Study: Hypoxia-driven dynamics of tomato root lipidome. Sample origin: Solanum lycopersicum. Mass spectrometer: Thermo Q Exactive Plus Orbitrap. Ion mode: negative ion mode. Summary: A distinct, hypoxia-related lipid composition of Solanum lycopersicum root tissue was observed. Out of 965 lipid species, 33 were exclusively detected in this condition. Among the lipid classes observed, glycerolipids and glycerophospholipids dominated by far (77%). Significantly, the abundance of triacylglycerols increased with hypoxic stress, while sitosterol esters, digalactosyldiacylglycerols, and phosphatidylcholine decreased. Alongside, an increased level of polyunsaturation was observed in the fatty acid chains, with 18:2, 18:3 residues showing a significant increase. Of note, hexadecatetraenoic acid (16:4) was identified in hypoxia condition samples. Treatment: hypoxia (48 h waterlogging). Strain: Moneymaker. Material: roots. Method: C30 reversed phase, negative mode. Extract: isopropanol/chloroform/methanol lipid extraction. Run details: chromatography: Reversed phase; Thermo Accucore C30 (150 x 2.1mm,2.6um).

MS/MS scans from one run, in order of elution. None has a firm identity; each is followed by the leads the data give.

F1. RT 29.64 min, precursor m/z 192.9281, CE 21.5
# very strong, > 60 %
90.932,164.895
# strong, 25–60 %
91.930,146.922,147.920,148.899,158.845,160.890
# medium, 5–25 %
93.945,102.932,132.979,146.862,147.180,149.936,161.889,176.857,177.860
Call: Likely inorganic or metal-containing ion. Confidence 0.80. The spectrum may be mixed.

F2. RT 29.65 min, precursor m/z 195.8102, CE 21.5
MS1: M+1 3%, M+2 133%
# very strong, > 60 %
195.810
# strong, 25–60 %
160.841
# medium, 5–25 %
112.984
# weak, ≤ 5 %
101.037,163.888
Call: Likely inorganic or metal-containing ion. Confidence 0.80.

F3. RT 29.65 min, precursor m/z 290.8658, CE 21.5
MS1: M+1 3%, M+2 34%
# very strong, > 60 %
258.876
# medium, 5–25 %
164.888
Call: Likely inorganic or metal-containing ion. This scan alone may not settle the call. Confidence 0.78.

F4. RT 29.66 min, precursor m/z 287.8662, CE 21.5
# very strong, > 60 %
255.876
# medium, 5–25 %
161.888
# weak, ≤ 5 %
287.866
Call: Likely inorganic or metal-containing ion. This scan alone may not settle the call. Confidence 0.78.

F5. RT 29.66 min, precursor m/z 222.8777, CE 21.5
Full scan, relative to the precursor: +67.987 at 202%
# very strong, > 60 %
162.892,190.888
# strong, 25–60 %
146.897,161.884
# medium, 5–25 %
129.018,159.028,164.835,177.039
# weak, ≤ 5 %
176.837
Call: Likely inorganic or metal-containing ion. Confidence 0.80.

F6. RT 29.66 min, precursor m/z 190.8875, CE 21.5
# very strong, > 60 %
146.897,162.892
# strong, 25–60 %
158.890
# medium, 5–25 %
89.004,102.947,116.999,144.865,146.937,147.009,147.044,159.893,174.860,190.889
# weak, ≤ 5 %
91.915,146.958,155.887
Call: Likely inorganic or metal-containing ion. Confidence 0.80. The spectrum may be mixed.

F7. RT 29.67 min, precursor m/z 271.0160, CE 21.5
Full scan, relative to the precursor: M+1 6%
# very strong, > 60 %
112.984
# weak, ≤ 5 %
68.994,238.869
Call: Likely inorganic or metal-containing ion. Confidence 0.80.

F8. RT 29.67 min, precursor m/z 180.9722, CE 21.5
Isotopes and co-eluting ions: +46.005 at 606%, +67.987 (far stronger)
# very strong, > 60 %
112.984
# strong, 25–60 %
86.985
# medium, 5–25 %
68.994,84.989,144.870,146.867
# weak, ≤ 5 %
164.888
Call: Likely inorganic or metal-containing ion. Confidence 0.80.

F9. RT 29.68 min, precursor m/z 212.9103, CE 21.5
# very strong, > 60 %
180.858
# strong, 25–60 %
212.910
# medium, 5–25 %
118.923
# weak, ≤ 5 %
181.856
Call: Likely inorganic or metal-containing ion. Confidence 0.80. The spectrum may be mixed.

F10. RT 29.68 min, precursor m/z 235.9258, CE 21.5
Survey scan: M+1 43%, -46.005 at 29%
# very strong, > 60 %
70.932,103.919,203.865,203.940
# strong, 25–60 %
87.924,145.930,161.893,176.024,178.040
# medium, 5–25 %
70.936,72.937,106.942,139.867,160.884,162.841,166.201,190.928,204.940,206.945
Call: Likely inorganic or metal-containing ion. Confidence 0.80.

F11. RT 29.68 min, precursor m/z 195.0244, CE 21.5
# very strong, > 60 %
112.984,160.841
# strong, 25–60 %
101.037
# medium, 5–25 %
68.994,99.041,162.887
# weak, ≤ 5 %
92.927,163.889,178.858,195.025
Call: Likely inorganic or metal-containing ion. Confidence 0.80. The spectrum may be mixed.

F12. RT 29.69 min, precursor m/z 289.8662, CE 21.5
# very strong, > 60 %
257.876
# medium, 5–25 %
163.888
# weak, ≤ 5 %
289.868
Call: Likely inorganic or metal-containing ion. This scan alone may not settle the call. Confidence 0.78.

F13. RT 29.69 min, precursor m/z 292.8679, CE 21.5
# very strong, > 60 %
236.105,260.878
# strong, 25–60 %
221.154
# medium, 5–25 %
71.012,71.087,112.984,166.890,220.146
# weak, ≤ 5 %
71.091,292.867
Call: Likely inorganic or metal-containing ion. This scan alone may not settle the call. Confidence 0.78. The spectrum may be mixed.

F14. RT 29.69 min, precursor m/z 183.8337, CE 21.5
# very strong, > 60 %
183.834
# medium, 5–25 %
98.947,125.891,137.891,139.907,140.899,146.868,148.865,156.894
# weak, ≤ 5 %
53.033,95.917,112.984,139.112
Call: Likely inorganic or metal-containing ion. Confidence 0.80.

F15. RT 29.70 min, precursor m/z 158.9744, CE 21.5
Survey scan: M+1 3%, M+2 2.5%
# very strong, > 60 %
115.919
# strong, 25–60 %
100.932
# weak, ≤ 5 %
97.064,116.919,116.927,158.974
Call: Likely inorganic or metal-containing ion. Confidence 0.80.
